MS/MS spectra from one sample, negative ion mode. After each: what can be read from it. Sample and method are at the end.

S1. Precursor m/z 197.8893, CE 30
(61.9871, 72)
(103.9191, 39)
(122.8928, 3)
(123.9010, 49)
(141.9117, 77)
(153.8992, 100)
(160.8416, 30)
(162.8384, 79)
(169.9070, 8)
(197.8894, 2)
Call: Likely inorganic or metal-containing ion. (p = 0.80). RT = 2 s

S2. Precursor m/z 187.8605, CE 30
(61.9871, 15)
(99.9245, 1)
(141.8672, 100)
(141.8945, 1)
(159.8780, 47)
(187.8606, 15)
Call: Likely inorganic or metal-containing ion. (p = 0.80). RT = 2 s

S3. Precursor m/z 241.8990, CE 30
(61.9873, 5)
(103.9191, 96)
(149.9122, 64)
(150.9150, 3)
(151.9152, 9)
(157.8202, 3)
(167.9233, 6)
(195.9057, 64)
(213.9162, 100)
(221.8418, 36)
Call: Likely inorganic or metal-containing ion. (p = 0.80). RT = 3 s

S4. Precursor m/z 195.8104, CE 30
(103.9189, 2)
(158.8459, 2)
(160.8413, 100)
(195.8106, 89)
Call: Likely inorganic or metal-containing ion. This scan alone may not settle the call. (p = 0.78). RT = 17 s

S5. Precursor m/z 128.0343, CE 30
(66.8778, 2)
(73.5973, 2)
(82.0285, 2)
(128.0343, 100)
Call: Tentative composition C5H6NO3-. This scan alone may not settle the call. RT = 8 s

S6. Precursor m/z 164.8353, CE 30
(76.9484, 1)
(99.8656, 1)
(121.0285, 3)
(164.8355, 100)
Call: Likely inorganic or metal-containing ion. This scan alone may not settle the call. (p = 0.78). RT = 3 s

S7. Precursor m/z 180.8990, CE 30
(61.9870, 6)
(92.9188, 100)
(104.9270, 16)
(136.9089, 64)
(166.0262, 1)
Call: Likely inorganic or metal-containing ion. (p = 0.80). RT = 3 s

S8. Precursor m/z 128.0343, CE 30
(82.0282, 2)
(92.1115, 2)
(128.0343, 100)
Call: Tentative composition C5H6NO3-. This scan alone may not settle the call. (p = 0.88). RT = 5 s

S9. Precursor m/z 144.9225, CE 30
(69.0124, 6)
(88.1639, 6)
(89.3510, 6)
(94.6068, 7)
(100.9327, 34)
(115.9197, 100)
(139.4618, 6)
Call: Likely inorganic or metal-containing ion. This scan alone may not settle the call. (p = 0.66). RT = 13 s

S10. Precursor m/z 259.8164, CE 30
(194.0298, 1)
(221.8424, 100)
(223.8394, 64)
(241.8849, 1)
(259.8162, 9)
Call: Likely inorganic or metal-containing ion. This scan alone may not settle the call. (p = 0.78). RT = 16 s

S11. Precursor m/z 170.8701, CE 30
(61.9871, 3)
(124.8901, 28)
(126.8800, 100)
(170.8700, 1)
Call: Likely inorganic or metal-containing ion. (p = 0.80). RT = 3 s

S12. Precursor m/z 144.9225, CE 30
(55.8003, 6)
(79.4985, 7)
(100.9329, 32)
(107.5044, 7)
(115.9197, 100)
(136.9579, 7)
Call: Likely inorganic or metal-containing ion. This scan alone may not settle the call. (p = 0.73). RT = 10 s

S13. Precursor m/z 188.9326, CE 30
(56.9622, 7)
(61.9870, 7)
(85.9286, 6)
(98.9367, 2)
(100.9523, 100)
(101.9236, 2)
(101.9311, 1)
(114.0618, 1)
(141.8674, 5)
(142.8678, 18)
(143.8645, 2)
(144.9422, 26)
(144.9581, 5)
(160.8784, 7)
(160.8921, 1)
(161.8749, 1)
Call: Likely inorganic or metal-containing ion. (p = 0.80). RT = 3 s

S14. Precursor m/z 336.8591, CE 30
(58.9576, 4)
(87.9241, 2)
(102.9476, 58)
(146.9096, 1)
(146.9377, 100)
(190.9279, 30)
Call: Likely inorganic or metal-containing ion. (p = 0.80). RT = 2 s

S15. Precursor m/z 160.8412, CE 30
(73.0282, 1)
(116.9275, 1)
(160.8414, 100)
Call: Likely inorganic or metal-containing ion. This scan alone may not settle the call. (p = 0.78). RT = 16 s

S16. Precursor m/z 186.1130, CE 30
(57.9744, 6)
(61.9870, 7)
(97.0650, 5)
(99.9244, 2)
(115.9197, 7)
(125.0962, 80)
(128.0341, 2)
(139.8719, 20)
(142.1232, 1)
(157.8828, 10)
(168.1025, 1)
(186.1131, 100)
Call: Main product ions: 125.0962 C8H13O-, 97.0650 C6H9O-. Tentatively 9-amino-9-oxononanoic acid, NC(=O)CCCCCCCC(=O)O (C9H17NO3, [M-H]-). (p = 0.59). RT = 11 s.
Structure candidates for C9H17NO3 [M-H]-, most likely first: 9-amino-9-oxononanoic acid, NC(=O)CCCCCCCC(=O)O 0.59 | 3-(2-amino-2-oxoethyl)-5-methylhexanoic acid, CC(C)CC(CC(N)=O)CC(=O)O 0.04 | something else 0.37

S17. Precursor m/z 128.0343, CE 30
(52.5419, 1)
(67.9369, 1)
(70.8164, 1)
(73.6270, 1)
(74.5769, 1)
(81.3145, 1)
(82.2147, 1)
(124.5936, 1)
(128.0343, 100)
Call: Composition C5H6NO3-; not identified further. This scan alone may not settle the call. RT = 18 s

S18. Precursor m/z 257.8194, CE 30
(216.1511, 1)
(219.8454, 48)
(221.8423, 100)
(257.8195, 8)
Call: Likely inorganic or metal-containing ion. This scan alone may not settle the call. (p = 0.78). RT = 17 s

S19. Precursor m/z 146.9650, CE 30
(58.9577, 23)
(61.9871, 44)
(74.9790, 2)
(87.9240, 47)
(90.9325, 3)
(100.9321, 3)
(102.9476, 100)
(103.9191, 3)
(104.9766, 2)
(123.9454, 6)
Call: Likely inorganic or metal-containing ion. (p = 0.80) The spectrum may be mixed. RT = 8 s

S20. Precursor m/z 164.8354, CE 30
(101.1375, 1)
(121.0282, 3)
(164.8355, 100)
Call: Likely inorganic or metal-containing ion. This scan alone may not settle the call. (p = 0.76). RT = 7 s

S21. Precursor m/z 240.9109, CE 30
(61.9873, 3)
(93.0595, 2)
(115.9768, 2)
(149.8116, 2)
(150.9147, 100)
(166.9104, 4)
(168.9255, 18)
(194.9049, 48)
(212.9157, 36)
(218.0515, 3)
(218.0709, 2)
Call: Likely inorganic or metal-containing ion. (p = 0.80). RT = 4 s

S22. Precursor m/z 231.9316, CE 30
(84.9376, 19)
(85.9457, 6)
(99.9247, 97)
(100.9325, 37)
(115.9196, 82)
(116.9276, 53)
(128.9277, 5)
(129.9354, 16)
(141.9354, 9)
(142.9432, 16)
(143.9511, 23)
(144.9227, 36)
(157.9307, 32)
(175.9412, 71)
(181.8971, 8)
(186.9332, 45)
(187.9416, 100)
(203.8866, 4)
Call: Likely inorganic or metal-containing ion. (p = 0.80). RT = 7 s

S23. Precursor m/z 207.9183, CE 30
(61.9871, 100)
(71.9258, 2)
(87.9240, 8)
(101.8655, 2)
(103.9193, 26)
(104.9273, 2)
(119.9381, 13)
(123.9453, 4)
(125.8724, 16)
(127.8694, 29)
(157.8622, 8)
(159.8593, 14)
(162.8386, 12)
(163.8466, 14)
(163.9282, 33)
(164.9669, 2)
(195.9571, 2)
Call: Likely inorganic or metal-containing ion. (p = 0.80). RT = 3 s

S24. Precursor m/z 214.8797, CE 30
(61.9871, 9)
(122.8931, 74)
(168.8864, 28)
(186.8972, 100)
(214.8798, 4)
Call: Likely inorganic or metal-containing ion. (p = 0.80). RT = 2 s

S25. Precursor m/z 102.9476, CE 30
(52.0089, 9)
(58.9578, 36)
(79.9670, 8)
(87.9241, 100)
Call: Likely inorganic or metal-containing ion. (p = 0.65). RT = 4 s

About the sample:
Organism: Arabidopsis thaliana
MS platform: Thermo Q Exactive HF hybrid Orbitrap
Preparation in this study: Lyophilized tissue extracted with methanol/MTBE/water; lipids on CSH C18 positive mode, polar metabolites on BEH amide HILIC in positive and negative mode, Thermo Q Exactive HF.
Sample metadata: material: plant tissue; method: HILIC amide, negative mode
Data set: Arabidopsis Nit1 knockout metabolomics
Accession: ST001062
